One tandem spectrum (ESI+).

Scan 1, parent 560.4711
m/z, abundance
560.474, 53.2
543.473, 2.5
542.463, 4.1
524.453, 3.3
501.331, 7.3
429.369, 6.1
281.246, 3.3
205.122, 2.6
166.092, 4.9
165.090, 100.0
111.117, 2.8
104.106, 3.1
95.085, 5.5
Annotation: Tentative formulas, best first: C32H66NO4S+ (score 0.30, explains 57%). By mass alone: 95.085 C7H11+. Eluted at 3471 s.

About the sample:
Sample origin: Homo sapiens
MS platform: 6545 Q-TOF LC/MS
Project: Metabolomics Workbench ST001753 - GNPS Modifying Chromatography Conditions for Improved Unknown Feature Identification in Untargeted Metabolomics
Tags: GNPS
MassIVE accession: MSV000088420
